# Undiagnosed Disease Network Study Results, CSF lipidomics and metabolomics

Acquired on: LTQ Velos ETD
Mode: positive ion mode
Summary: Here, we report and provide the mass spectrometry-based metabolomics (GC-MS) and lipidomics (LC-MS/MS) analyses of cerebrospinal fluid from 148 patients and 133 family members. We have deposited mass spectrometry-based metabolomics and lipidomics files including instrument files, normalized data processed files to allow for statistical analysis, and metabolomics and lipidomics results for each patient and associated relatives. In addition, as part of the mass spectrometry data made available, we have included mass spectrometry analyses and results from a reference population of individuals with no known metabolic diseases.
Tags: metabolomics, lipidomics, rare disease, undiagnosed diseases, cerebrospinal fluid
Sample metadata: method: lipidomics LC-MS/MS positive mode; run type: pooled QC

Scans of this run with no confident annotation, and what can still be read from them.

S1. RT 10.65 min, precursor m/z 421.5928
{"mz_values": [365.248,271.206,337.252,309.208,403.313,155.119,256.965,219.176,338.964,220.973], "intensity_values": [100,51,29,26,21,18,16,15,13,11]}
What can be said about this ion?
Unknown.

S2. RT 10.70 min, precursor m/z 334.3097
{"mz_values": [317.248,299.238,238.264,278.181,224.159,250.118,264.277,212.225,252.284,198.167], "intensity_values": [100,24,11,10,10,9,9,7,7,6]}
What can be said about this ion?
Ion formula probably C22H40NO+. This scan alone may not settle the call. Much of the strong signal is not assigned to this ion.

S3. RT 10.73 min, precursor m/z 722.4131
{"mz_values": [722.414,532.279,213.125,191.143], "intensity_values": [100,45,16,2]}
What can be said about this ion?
Tentatively Antioxidant TH-1790, Cc1cc(C(C)(C)C)c(O)c(C)c1Cn1c(=O)n(Cc2c(C)cc(C(C)(C)C)c(O)c2C)c(=O)n(Cc2c(C)cc(C(C)(C)C)c(O)c2C)c1=O (C42H57N3O6, [M+Na]+).
Annotated peaks: 191.143 = C13H19O+; 213.125 = C13H18NaO+; 722.414 = C42H57N3NaO6+ (precursor)
Candidates for C42H57N3O6 [M+Na]+, with the chance of each: 57% Antioxidant TH-1790, Cc1cc(C(C)(C)C)c(O)c(C)c1Cn1c(=O)n(Cc2c(C)cc(C(C)(C)C)c(O)c2C)c(=O)n(Cc2c(C)cc(C(C)(C)C)c(O)c2C)c1=O; 4% CCc1cc(Cn2c(=O)n(Cc3cc(CC)c(O)c(C(C)(C)C)c3)c(=O)n(Cc3cc(CC)c(O)c(C(C)(C)C)c3)c2=O)cc(C(C)(C)C)c1O; 4% CC(C)c1cc(Cn2c(=O)n(Cc3cc(C(C)C)c(O)c(C(C)C)c3)c(=O)n(Cc3cc(C(C)C)c(O)c(C(C)C)c3)c2=O)cc(C(C)C)c1O; 35% none of these

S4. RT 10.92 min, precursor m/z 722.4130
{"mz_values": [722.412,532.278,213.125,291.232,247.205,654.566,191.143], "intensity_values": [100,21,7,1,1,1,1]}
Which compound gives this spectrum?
Tentatively Antioxidant TH-1790, Cc1cc(C(C)(C)C)c(O)c(C)c1Cn1c(=O)n(Cc2c(C)cc(C(C)(C)C)c(O)c2C)c(=O)n(Cc2c(C)cc(C(C)(C)C)c(O)c2C)c1=O (C42H57N3O6, [M+Na]+).
Annotated peaks: 213.125 = C13H18NaO+; 291.232 = C19H31O2+; 532.278 = C29H39N3NaO5+; 722.412 = C42H57N3NaO6+ (precursor)
Candidates for C42H57N3O6 [M+Na]+, with the chance of each: 57% Antioxidant TH-1790, Cc1cc(C(C)(C)C)c(O)c(C)c1Cn1c(=O)n(Cc2c(C)cc(C(C)(C)C)c(O)c2C)c(=O)n(Cc2c(C)cc(C(C)(C)C)c(O)c2C)c1=O; 4% CCc1cc(Cn2c(=O)n(Cc3cc(CC)c(O)c(C(C)(C)C)c3)c(=O)n(Cc3cc(CC)c(O)c(C(C)(C)C)c3)c2=O)cc(C(C)(C)C)c1O; 4% CC(C)c1cc(Cn2c(=O)n(Cc3cc(C(C)C)c(O)c(C(C)C)c3)c(=O)n(Cc3cc(C(C)C)c(O)c(C(C)C)c3)c2=O)cc(C(C)C)c1O; 35% none of these

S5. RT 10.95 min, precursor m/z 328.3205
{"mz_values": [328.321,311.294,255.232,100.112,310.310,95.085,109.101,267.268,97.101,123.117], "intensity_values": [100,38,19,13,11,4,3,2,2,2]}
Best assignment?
[M+H]+ of C20H41NO2; a weak lead is NAE 18:0, CCCCCCCCCCCCCCCCCC(=O)NCCO or something close to it. Class: Organonitrogen compounds.
Annotated peaks: 95.085 = C7H11+; 97.101 = C7H13+; 100.112 = C6H14N+; 109.101 = C8H13+; 123.117 = C9H15+; 255.232 = C16H31O2+; 267.268 = C18H35O+; 310.310 = C20H40NO+; 311.294 = C20H39O2+; 328.321 = C20H42NO2+ (precursor)
Candidates for C20H41NO2 [M+H]+, with the chance of each: 67% NAE 18:0, CCCCCCCCCCCCCCCCCC(=O)NCCO; 33% none of these

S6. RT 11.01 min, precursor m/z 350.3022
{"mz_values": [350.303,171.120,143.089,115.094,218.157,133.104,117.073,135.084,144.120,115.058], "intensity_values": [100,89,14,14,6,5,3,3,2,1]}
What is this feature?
The ion is C20H41NNaO2+. This ion alone may not settle the call. Much of the strong signal is not assigned to this ion.

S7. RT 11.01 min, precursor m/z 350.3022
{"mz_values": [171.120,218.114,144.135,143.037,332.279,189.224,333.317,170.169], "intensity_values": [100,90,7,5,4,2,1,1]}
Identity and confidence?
The ion is C20H41NNaO2+. This ion alone may not settle the call. Much of the strong signal is not assigned to this ion.

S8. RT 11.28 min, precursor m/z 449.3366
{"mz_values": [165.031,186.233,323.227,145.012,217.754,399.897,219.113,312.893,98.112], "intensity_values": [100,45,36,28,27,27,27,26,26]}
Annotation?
Ion formula probably C26H45N2O4+. This scan alone may not settle the call.
